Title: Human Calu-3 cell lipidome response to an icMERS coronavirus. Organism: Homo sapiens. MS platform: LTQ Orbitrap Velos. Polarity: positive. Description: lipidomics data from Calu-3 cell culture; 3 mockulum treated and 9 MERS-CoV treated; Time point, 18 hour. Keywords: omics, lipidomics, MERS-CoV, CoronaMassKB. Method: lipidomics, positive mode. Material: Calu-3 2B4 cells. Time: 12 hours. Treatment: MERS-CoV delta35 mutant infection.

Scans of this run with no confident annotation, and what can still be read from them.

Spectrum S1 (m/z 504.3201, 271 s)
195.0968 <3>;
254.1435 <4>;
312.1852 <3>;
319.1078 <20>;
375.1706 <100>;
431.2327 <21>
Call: Likely formula C29H43O4P ([M+NH4]+, ion C29H47NO4P+). Estimated probability 0.72.
Assigned peaks: 319.1078 = C17H20O4P+ | 375.1706 = C21H28O4P+ | 431.2327 = C25H36O4P+
Chance of each structure for C29H43O4P [M+NH4]+: CC(C)(C)c1cc2c(c(C(C)(C)C)c1)OP(=O)(O)Oc1c(cc(C(C)(C)C)cc1C(C)(C)C)C2 36% | not listed 64%

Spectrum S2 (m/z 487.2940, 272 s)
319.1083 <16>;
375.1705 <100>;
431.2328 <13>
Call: [M+H]+ of C29H43O4P; best candidate, uncertain: CC(C)(C)c1cc2c(c(C(C)(C)C)c1)OP(=O)(O)Oc1c(cc(C(C)(C)C)cc1C(C)(C)C)C2. Estimated probability 0.53.
Assigned peaks: 319.1083 = C17H20O4P+ | 375.1705 = C21H28O4P+ | 431.2328 = C25H36O4P+
Chance of each structure for C29H43O4P [M+H]+: CC(C)(C)c1cc2c(c(C(C)(C)C)c1)OP(=O)(O)Oc1c(cc(C(C)(C)C)cc1C(C)(C)C)C2 53% | CC(C)(C)c1ccc2c(C(C)(C)C)c1Cc1c(C(C)(C)C)ccc(c1C(C)(C)C)OP(=O)(O)O2 4% | COP1(=O)Oc2c(cc(C(C)(C)C)cc2C(C)(C)C)-c2cc(C(C)(C)C)cc(C(C)(C)C)c2O1 4% | CC(C)(C)c1cc2c(c(C(C)(C)C)c1)Cc1c(cc(C(C)(C)C)cc1C(C)(C)C)OP(=O)(O)O2 4% | not listed 35%

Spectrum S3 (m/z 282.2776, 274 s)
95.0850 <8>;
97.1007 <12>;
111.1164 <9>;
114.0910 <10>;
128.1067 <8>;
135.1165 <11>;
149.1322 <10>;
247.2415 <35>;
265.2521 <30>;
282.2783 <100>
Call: A weak lead: FA 18:1 amide, C18H35NO, [M+H]+. Estimated probability 0.61.
Assigned peaks: 95.0850 = C7H11+ | 97.1007 = C7H13+ | 111.1164 = C8H15+ | 114.0910 = C6H12NO+ | 128.1067 = C7H14NO+ | 135.1165 = C10H15+ | 149.1322 = C11H17+ | 247.2415 = C18H31+ | 265.2521 = C18H33O+ | 282.2783 = precursor

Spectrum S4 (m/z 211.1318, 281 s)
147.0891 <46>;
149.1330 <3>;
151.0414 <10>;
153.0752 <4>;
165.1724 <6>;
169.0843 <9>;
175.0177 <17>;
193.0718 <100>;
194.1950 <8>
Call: Composition C12H19O3+; not identified further. This scan alone may not settle the call. Much of the strong signal is not assigned to this ion.

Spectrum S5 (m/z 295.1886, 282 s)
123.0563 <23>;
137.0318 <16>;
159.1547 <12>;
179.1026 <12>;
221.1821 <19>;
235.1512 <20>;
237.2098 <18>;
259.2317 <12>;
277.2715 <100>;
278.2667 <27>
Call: Ion formula probably C17H27O4+. This scan alone may not settle the call. Much of the strong signal is not assigned to this ion.

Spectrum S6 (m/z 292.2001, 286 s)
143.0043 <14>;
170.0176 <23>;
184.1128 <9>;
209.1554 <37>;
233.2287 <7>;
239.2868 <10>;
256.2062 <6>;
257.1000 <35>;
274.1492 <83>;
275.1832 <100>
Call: Ion formula probably C16H26N3O2+. This scan alone may not settle the call. Much of the strong signal is not assigned to this ion.

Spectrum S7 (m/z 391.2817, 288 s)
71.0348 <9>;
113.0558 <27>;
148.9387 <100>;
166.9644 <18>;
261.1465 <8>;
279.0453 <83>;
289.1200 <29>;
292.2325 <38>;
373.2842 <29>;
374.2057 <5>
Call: Ion formula probably C24H39O4+. Much of the strong signal is not assigned to this ion.

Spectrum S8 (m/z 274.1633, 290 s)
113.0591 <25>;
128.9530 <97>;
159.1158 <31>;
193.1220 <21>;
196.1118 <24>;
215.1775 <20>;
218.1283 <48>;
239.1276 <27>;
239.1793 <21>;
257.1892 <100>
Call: Ion formula probably C13H24NO5+. This scan alone may not settle the call.

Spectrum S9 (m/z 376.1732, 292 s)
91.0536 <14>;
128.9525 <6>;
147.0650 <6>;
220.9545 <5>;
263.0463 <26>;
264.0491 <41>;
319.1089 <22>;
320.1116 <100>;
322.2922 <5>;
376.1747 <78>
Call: Ion formula probably C20H26NO6+. This scan alone may not settle the call. Estimated probability 0.80.
Assigned peaks: 91.0536 = C7H7+ | 147.0650 = C6H11O4+ | 264.0491 = C12H10NO6+ | 320.1116 = C16H18NO6+ | 376.1747 = precursor

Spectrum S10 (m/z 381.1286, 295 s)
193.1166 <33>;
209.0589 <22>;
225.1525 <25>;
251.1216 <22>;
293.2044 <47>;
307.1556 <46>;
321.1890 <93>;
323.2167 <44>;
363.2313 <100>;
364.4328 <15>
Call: Ion formula probably C20H22NaO6+. This scan alone may not settle the call.

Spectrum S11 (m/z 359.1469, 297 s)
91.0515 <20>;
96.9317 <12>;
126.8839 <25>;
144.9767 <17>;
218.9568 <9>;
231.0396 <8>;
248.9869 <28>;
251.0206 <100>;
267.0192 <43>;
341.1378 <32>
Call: Composition C20H23O6+; not identified further. This scan alone may not settle the call. Much of the strong signal is not assigned to this ion.

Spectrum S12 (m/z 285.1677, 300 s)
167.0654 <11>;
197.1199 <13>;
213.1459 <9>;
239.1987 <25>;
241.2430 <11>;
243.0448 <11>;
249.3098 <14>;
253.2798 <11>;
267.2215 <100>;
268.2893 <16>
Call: Ion formula probably C15H25O5+. This scan alone may not settle the call. Much of the strong signal is not assigned to this ion.

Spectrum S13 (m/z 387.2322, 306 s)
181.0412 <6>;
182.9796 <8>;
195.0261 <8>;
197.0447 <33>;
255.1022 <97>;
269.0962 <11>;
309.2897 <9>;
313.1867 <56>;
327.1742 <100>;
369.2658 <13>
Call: Ion formula probably C18H36NaO7+. This scan alone may not settle the call. Much of the strong signal is not assigned to this ion.

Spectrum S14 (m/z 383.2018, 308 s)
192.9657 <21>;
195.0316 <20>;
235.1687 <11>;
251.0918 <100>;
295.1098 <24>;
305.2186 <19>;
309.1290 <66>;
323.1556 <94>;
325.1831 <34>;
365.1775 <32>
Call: Ion formula probably C18H32NaO7+. This scan alone may not settle the call. Much of the strong signal is not assigned to this ion.

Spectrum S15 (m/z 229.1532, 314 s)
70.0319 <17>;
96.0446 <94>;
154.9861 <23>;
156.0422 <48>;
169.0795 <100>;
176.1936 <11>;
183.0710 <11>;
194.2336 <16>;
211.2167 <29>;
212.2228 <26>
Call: Ion formula probably C11H21N2O3+. This scan alone may not settle the call. Much of the strong signal is not assigned to this ion.

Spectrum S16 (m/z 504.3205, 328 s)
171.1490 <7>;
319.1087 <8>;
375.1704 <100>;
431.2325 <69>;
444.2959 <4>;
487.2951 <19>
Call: Ion formula probably C29H47NO4P+. Estimated probability 0.59.
Assigned peaks: 319.1087 = C17H20O4P+ | 375.1704 = C21H28O4P+ | 431.2325 = C25H36O4P+ | 487.2951 = C29H44O4P+
Chance of each structure for C29H43O4P [M+NH4]+: CC(C)(C)c1cc2c(c(C(C)(C)C)c1)OP(=O)(O)Oc1c(cc(C(C)(C)C)cc1C(C)(C)C)C2 47% | not listed 53%

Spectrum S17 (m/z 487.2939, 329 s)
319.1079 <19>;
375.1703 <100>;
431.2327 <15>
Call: [M+H]+ of C29H43O4P; best candidate, uncertain: CC(C)(C)c1cc2c(c(C(C)(C)C)c1)OP(=O)(O)Oc1c(cc(C(C)(C)C)cc1C(C)(C)C)C2. Class: Organic phosphoric acids and derivatives. Estimated probability 0.53.
Assigned peaks: 319.1079 = C17H20O4P+ | 375.1703 = C21H28O4P+ | 431.2327 = C25H36O4P+
Chance of each structure for C29H43O4P [M+H]+: CC(C)(C)c1cc2c(c(C(C)(C)C)c1)OP(=O)(O)Oc1c(cc(C(C)(C)C)cc1C(C)(C)C)C2 53% | CC(C)(C)c1ccc2c(C(C)(C)C)c1Cc1c(C(C)(C)C)ccc(c1C(C)(C)C)OP(=O)(O)O2 4% | COP1(=O)Oc2c(cc(C(C)(C)C)cc2C(C)(C)C)-c2cc(C(C)(C)C)cc(C(C)(C)C)c2O1 4% | CC(C)(C)c1cc2c(c(C(C)(C)C)c1)Cc1c(cc(C(C)(C)C)cc1C(C)(C)C)OP(=O)(O)O2 4% | not listed 35%

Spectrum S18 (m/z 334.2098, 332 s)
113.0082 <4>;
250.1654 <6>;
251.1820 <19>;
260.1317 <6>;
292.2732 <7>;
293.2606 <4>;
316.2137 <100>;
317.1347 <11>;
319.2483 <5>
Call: Ion formula probably C18H28N3O3+. This scan alone may not settle the call.

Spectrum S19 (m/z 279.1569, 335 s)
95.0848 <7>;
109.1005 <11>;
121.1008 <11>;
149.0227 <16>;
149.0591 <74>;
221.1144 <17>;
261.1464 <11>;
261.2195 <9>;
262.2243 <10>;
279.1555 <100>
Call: Losses from the precursor: H2O to 261.1464. Ranked ion formulas (unconfirmed): C16H23O4+ (70% of fragment height); C10H24N4O3P+ (79% of fragment height). Assuming C16H23O4+: fragment formulas: 149.0591 C9H9O2+, 149.0227 C8H5O3+, 121.1008 C9H13+, 109.1005 C8H13+, 95.0848 C7H11+. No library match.

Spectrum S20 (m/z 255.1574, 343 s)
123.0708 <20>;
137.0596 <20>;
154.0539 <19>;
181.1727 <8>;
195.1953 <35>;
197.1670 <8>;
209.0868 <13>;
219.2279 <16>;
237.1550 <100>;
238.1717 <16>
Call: Ion formula probably C14H23O4+. This scan alone may not settle the call. Much of the strong signal is not assigned to this ion.

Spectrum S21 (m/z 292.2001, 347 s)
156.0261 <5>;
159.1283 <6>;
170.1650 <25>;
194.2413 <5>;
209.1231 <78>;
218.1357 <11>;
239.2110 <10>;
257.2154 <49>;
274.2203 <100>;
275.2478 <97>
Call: Ion formula probably C16H26N3O2+. This scan alone may not settle the call. Much of the strong signal is not assigned to this ion.

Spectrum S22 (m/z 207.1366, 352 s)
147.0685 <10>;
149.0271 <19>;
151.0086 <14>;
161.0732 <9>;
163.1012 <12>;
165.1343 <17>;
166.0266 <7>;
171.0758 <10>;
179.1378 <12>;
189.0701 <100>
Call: Composition C13H19O2+; not identified further. This scan alone may not settle the call. Much of the strong signal is not assigned to this ion.

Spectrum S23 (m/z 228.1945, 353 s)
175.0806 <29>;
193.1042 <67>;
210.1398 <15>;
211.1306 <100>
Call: Ion formula probably C13H26NO2+. This scan alone may not settle the call. Much of the strong signal is not assigned to this ion.

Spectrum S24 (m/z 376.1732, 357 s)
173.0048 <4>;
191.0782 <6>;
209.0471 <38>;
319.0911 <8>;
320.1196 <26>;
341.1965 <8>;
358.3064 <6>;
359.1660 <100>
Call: Ion formula probably C20H26NO6+. This scan alone may not settle the call. Much of the strong signal is not assigned to this ion.

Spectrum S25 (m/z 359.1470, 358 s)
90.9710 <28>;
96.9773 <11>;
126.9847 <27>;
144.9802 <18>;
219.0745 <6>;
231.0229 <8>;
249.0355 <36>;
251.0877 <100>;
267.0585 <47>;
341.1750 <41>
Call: Ion formula probably C20H23O6+. This scan alone may not settle the call. Much of the strong signal is not assigned to this ion.

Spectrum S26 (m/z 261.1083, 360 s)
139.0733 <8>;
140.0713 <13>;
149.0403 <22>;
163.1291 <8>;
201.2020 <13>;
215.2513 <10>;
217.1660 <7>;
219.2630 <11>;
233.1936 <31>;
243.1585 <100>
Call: Ion formula probably C13H18NaO4+. Another ion of the same compound would help confirm this. Much of the strong signal is not assigned to this ion.

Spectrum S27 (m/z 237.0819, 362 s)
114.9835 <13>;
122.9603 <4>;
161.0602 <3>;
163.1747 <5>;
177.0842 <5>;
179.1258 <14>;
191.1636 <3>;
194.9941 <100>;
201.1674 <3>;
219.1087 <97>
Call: Likely calcium adduct ion: CaC8H21O3S+. This scan alone may not settle the call. Estimated probability 0.89.

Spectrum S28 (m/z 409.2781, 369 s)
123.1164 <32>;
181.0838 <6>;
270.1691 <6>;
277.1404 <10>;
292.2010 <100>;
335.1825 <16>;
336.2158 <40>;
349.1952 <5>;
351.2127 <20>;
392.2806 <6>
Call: Fragments with one fitting formula: 123.1164 C9H15+. Ranked ion formulas (unconfirmed): C21H37N4O4+ (68% of fragment height). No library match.

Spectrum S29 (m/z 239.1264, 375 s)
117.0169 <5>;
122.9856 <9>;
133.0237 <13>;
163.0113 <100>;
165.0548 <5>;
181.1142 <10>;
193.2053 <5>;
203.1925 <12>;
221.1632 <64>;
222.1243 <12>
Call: Ion formula probably C13H19O4+. This scan alone may not settle the call. Much of the strong signal is not assigned to this ion.

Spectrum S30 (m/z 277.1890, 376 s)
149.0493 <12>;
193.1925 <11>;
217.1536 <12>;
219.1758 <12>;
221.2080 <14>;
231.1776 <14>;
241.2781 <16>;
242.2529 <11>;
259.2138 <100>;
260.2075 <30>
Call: Ion formula probably C16H25N2O2+. This scan alone may not settle the call. Much of the strong signal is not assigned to this ion.

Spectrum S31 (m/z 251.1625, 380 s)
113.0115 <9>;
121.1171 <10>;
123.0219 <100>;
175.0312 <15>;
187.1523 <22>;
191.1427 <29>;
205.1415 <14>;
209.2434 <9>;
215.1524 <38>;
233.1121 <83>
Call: Ion formula probably C15H23O3+. Much of the strong signal is not assigned to this ion.

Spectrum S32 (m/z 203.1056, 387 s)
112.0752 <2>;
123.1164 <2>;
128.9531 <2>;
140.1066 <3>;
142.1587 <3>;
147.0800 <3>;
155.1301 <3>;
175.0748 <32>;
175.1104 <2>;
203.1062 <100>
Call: Ion formula probably C13H15O2+. The call may need more than this one scan. Estimated probability 0.82.
Assigned peaks: 147.0800 = C10H11O+ | 175.0748 = C11H11O2+ | 175.1104 = C12H15O+ | 203.1062 = precursor

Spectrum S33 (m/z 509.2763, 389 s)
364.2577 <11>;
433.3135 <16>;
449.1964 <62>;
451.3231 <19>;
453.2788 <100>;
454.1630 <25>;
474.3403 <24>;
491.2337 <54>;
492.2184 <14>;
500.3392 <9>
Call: Composition C29H43NaO4P+; not identified further. Another ion of the same compound would help confirm this.

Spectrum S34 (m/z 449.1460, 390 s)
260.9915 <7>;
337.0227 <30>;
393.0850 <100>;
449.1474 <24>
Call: Ion formula probably C19H31O8P2+. This scan alone may not settle the call. Estimated probability 0.71.
Assigned peaks: 260.9915 = C5H11O8P2+ | 337.0227 = C11H15O8P2+ | 393.0850 = C15H23O8P2+ | 449.1474 = precursor
Chance of each structure for C19H30O8P2 [M+H]+: CC(C)(C)c1ccc(OP2(=O)OCC3(COP(=O)(O)OC3)CO2)c(C(C)(C)C)c1 32% | not listed 68%
